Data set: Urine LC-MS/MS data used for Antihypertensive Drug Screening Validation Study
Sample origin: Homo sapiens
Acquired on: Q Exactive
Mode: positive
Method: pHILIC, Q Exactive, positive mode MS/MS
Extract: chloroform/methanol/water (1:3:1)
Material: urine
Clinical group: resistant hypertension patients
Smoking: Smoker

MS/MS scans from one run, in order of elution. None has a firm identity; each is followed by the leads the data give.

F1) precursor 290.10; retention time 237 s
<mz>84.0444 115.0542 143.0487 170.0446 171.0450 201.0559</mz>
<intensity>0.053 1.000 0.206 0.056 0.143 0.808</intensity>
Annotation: Small ions: 143.0487 C10H7O+, 115.0542 C9H7+, 84.0444 C4H6NO+.

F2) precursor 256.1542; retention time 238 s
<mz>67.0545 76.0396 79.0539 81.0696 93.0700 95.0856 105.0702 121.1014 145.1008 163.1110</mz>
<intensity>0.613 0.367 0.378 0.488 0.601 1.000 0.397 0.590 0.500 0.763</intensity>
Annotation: Small ions: 121.1014 C9H13+, 105.0702 C8H9+, 95.0856 C7H11+, 93.0700 C7H9+, 81.0696 C6H9+, 79.0539 C6H7+, 76.0396 C2H6NO2+, 67.0545 C5H7+.

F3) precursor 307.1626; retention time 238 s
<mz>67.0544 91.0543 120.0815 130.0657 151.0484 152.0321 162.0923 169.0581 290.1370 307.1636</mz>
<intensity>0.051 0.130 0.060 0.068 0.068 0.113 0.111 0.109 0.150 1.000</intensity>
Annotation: Small ions: 91.0543 C7H7+, 67.0544 C5H7+.
